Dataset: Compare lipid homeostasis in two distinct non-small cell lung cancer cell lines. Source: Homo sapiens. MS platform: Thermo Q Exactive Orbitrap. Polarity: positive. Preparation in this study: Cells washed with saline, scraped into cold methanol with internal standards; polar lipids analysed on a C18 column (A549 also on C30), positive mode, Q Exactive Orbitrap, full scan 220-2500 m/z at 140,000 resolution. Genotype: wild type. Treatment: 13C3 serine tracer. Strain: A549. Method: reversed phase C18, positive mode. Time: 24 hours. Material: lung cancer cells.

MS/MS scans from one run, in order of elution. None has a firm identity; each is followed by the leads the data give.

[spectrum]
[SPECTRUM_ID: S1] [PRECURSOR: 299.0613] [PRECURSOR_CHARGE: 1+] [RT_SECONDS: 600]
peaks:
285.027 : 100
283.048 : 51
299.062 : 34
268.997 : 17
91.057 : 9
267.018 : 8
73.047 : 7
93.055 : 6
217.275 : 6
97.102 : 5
Small ions: 97.102 C7H13+, 93.055 C3H9O3+.

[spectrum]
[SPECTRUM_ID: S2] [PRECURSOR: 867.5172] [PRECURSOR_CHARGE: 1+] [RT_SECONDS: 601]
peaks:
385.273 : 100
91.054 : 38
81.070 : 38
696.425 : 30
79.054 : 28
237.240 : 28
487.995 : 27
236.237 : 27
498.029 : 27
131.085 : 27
Small ions: 131.085 C10H11+, 91.054 C7H7+, 81.070 C6H9+, 79.054 C6H7+.

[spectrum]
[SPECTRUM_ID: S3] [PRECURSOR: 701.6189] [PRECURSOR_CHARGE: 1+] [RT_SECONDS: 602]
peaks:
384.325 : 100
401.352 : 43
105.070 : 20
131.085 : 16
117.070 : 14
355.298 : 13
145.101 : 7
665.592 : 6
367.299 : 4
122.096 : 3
Peaks explained: 401.352 C26H45N2O+, 384.325 C26H42NO+, 355.298 C25H39O+, 131.085 C10H11+, 117.070 C9H9+, 105.070 C8H9+. Tentative composition C44H81N2O4+.
Structure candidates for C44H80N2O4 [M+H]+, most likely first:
- CCCCCCC(O)CCCCCCCCCCC(=O)NCc1cccc(CNC(=O)CCCCCCCCCCC(O)CCCCCC)c1 0.33
- something else 0.67

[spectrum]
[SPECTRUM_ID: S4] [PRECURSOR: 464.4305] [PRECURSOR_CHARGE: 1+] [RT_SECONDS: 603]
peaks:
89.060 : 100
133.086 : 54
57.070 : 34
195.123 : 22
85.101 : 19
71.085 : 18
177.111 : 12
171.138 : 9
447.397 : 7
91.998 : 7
Main product ions: 195.123 C8H19O5+, 85.101 C6H13+, 71.085 C5H11+, 57.070 C4H9+. Tentatively 2-[2-[2-(2-octadecoxyethoxy)ethoxy]ethoxy]ethanol, CCCCCCCCCCCCCCCCCCOCCOCCOCCOCCO or a related isomer (C26H54O5, [M+NH4]+).
Structure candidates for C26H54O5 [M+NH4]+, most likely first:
- 2-[2-[2-(2-octadecoxyethoxy)ethoxy]ethoxy]ethanol, CCCCCCCCCCCCCCCCCCOCCOCCOCCOCCO 0.66
- something else 0.34

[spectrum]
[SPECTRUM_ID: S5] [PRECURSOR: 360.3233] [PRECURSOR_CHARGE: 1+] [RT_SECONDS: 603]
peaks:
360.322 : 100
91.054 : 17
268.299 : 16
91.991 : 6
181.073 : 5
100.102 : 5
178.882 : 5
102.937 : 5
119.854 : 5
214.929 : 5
Composition C22H43NNaO+; not identified further. This ion alone may not settle the call.

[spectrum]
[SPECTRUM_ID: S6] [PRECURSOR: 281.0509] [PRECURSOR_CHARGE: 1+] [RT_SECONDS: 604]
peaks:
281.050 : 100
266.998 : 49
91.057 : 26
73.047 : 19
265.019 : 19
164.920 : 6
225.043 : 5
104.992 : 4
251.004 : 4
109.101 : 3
Likely siloxane background ion.

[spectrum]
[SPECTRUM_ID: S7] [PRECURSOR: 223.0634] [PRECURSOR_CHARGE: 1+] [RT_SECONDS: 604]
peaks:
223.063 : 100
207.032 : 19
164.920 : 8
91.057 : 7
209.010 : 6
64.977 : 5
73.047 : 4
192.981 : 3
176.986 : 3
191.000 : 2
Likely siloxane background ion.

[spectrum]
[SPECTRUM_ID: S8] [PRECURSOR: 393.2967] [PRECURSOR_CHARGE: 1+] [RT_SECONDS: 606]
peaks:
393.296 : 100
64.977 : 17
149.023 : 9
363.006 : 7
Composition C22H42NaO4+; not identified further. This ion alone may not settle the call.
